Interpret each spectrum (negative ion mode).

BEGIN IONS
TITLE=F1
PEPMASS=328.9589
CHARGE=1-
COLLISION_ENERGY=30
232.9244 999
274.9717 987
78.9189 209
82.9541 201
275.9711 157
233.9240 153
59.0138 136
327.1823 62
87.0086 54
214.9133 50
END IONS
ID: Likely inorganic or metal-containing ion. (p = 0.80). tR 0.3 min.

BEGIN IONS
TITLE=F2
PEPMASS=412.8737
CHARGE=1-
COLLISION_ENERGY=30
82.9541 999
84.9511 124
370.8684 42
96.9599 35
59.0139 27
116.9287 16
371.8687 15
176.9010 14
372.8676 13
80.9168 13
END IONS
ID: Likely inorganic or metal-containing ion. (p = 0.80). tR 0.3 min.

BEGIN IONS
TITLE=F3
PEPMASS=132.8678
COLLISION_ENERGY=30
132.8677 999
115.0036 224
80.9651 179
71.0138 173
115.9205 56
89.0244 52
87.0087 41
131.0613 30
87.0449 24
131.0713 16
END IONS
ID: Unassigned. tR 0.3 min.

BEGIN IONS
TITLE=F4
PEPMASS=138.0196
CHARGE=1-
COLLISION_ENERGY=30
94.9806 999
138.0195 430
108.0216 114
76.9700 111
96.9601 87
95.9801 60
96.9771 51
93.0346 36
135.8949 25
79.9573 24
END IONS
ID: The ion is C6H4NO3-. tR 0.3 min.

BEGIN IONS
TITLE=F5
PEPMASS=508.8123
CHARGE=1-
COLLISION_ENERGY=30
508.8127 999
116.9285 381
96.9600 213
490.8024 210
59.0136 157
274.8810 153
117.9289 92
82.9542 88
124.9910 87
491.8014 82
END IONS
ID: Likely inorganic or metal-containing ion. (p = 0.80). tR 0.3 min.

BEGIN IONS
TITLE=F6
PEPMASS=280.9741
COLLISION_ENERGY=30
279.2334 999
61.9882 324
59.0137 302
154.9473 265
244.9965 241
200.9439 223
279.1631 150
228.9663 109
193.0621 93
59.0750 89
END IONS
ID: Losses from the precursor: HCl to 244.9965. Low-mass fragments fit 59.0137 C2H3O2-. tR 0.3 min.

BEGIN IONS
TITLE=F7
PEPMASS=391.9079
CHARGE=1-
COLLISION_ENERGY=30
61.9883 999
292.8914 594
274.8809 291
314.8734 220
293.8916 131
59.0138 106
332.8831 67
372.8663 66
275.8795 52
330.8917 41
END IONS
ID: Likely inorganic or metal-containing ion. (p = 0.80). tR 0.3 min.

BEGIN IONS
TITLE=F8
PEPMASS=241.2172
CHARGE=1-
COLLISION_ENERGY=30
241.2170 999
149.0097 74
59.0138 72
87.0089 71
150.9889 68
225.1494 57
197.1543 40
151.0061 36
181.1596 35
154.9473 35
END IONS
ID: Main product ions: 197.1543 C12H21O2-, 59.0138 C2H3O2-. Best ion formula, uncertain: C15H29O2-. tR 0.3 min.

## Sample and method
Sample origin: Homo sapiens
Acquired on: Thermo Q Exactive Orbitrap
Preparation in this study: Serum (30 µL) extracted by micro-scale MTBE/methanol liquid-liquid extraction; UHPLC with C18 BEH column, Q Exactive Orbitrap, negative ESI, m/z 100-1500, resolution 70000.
Material: blood serum
Clinical group: treatment-resistant depression
This injection: chromatography: Reversed phase; ACQUITY UPLC BEH C18 (50 x 2.1 mm, 1.7 µm); sample source: Blood serum; treatment: D
Title: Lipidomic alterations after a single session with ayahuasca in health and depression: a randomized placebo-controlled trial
